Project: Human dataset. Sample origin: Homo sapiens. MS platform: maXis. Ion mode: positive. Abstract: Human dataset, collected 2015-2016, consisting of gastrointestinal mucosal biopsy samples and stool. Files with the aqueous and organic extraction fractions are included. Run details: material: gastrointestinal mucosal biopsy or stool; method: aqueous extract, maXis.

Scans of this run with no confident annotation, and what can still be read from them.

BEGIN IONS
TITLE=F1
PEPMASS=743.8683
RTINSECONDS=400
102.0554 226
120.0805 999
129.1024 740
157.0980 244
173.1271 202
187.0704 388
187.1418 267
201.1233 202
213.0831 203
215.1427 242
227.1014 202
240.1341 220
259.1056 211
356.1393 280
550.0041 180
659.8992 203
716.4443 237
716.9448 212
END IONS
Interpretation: By mass alone: 120.0805 C8H10N+, 102.0554 C4H8NO2+. Possible markers: 120.0805 (phenylalanine immonium). No formula scored well. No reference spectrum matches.

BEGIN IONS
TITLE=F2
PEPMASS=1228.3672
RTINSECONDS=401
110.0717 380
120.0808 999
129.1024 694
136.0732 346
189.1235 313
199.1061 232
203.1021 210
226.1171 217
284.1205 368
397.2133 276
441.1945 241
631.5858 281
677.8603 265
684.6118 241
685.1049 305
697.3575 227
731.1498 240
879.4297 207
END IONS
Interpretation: By mass alone: 120.0808 C8H10N+. Possible markers: 120.0808 (phenylalanine immonium). No formula scored well. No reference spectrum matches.

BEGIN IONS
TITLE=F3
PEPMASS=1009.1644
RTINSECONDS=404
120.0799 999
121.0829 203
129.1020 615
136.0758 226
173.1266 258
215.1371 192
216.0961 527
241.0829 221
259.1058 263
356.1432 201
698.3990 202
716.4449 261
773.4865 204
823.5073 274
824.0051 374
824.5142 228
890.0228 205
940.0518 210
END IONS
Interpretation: No formula scored well. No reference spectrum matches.

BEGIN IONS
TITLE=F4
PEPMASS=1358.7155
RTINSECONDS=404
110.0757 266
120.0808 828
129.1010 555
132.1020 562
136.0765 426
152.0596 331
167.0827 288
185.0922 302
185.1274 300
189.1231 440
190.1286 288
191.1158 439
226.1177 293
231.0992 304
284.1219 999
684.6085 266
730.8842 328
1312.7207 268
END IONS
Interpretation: By mass alone: 136.0765 C8H10NO+, 120.0808 C8H10N+. Possible markers: 136.0765 (tyrosine immonium), 120.0808 (phenylalanine immonium). No formula scored well. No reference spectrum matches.

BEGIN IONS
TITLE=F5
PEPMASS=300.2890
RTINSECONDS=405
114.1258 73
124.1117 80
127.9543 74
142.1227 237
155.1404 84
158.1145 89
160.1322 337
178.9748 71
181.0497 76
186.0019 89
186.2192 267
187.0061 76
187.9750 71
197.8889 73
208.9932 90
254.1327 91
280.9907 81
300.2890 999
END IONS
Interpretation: Best ion formula, uncertain: C18H38NO2+.

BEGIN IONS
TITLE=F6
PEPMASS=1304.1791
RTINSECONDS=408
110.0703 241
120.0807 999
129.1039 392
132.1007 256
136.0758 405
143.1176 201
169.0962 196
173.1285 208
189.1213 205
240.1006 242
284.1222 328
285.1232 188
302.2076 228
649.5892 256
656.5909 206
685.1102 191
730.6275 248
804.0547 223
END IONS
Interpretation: By mass alone: 120.0807 C8H10N+. Possible markers: 120.0807 (phenylalanine immonium). No formula scored well. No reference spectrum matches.

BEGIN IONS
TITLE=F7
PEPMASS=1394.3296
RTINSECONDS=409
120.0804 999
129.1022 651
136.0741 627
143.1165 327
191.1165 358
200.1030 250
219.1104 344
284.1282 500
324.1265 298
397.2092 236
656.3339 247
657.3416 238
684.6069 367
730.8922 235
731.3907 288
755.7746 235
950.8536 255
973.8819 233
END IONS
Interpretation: By mass alone: 120.0804 C8H10N+. Possible markers: 120.0804 (phenylalanine immonium). No formula scored well. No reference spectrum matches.

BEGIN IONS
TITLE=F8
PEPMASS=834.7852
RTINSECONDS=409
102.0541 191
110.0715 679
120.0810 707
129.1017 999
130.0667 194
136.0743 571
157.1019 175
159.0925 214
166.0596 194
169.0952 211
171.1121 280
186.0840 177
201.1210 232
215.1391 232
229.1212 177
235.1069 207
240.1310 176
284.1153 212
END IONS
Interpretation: By mass alone: 157.1019 C12H13+, 120.0810 C8H10N+, 102.0541 C4H8NO2+. Possible markers: 120.0810 (phenylalanine immonium). No formula scored well. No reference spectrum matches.

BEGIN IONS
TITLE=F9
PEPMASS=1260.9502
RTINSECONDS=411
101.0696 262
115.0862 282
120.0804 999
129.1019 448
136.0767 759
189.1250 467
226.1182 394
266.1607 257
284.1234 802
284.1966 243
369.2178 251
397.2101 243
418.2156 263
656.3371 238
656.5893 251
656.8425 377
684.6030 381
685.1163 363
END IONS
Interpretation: By mass alone: 120.0804 C8H10N+, 115.0862 C5H11N2O+, 101.0696 C4H9N2O+. Possible markers: 120.0804 (phenylalanine immonium). No formula scored well. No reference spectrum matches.

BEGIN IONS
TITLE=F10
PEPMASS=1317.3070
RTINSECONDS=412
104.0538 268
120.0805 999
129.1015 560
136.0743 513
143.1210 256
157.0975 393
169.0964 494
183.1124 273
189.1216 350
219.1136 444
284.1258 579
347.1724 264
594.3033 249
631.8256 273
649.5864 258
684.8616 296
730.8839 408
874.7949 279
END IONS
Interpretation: By mass alone: 120.0805 C8H10N+. Possible markers: 120.0805 (phenylalanine immonium). No formula scored well. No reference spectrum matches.

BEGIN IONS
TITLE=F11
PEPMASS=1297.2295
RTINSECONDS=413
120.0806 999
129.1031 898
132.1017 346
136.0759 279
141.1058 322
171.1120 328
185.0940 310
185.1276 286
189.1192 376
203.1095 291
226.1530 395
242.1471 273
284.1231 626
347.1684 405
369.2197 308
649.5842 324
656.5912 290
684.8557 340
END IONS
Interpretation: By mass alone: 129.1031 C6H13N2O+, 120.0806 C8H10N+. Possible markers: 120.0806 (phenylalanine immonium). No formula scored well. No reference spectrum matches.

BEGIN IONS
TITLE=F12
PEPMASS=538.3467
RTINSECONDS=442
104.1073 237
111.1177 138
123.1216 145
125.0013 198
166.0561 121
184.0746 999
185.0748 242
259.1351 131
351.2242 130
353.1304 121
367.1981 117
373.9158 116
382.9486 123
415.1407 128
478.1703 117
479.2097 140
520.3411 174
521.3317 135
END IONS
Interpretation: A weak lead: LPC 18:1;O, C26H52NO8P, [M+H]+.

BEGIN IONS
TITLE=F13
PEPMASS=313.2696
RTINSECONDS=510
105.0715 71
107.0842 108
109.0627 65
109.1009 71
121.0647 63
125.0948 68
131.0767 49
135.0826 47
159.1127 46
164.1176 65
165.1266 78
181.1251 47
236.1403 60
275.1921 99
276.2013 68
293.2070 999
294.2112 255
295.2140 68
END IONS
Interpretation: Best ion formula, uncertain: C19H37O3+. This scan alone may not settle the call. Some main peaks are unassigned, so the spectrum may be mixed.

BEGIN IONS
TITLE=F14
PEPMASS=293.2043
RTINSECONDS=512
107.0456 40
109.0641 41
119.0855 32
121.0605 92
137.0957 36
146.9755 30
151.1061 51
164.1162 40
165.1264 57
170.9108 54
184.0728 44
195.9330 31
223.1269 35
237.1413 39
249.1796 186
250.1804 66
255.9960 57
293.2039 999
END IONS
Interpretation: Precursor loses C4H8 to 237.1413. By mass alone: 151.1061 C5H15N2O3+, 119.0855 C9H11+. No formula scored well. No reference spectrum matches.

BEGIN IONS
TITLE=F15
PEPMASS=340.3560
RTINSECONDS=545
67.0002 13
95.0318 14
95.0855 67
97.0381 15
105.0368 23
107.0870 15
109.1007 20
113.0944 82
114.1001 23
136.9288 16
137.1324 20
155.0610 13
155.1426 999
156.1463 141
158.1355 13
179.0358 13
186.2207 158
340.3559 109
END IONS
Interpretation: Candidate ion formulas, none certain: C22H46NO+ 0.61. If right, neutral C22H45NO, [M+H]+. If C22H46NO+: fragments: 186.2207 C12H28N+, 155.1426 C10H19O+, 95.0855 C7H11+. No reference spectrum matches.

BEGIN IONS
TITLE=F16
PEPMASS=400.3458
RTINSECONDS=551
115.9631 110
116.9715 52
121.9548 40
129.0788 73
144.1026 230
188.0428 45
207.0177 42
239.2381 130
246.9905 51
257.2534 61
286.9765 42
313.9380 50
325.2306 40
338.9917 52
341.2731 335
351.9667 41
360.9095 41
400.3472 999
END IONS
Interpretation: Precursor loses C3H9N to 341.2731. By mass alone: 144.1026 C7H14NO2+. No formula scored well. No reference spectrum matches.

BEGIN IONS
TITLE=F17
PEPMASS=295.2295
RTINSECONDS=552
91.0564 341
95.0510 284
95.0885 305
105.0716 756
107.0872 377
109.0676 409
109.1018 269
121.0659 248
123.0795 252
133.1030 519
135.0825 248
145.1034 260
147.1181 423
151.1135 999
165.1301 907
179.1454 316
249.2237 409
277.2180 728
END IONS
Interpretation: Precursor loses H2O to 277.2180, CH2O2 to 249.2237. By mass alone: 109.1018 C8H13+. No formula scored well. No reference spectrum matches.

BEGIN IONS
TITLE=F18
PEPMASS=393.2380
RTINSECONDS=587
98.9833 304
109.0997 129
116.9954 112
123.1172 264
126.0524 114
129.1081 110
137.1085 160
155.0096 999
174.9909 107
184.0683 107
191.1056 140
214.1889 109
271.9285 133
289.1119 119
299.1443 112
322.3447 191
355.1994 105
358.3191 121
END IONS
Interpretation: Best ion formula, uncertain: C19H38O6P+. (p = 0.54).
Assigned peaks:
  m/z 98.9833 H4O4P+
  m/z 109.0997 C8H13+
  m/z 123.1172 C9H15+
  m/z 155.0096 C3H8O5P+
  m/z 191.1056 C12H15O2+
Structure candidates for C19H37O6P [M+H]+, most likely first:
  30% CPA(16:0/0:0), CCCCCCCCCCCCCCCC(=O)OCC1COP(=O)(O)O1
  70% not listed

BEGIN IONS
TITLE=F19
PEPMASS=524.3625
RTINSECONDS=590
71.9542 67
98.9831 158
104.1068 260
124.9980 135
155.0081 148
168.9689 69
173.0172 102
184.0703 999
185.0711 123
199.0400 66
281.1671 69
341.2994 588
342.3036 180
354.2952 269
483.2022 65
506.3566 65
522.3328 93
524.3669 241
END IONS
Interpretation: By mass alone: 104.1068 C5H14NO+. Possible markers: 104.1068 (choline). No formula scored well. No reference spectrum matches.

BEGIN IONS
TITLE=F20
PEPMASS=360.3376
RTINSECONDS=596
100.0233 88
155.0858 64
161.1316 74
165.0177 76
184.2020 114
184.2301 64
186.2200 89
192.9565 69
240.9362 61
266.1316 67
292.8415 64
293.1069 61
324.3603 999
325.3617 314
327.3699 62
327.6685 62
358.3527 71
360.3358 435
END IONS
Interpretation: Precursor loses HCl to 324.3603. By mass alone: 155.0858 C12H11+. No formula scored well. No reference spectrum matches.

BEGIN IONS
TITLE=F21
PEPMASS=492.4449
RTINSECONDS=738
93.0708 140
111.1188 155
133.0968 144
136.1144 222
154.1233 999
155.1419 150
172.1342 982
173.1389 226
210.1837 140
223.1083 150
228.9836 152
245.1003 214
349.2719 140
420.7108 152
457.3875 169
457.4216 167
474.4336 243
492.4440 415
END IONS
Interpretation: Precursor loses H2O to 474.4336. By mass alone: 172.1342 C9H18NO2+, 154.1233 C9H16NO+, 93.0708 C7H9+. No formula scored well. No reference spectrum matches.
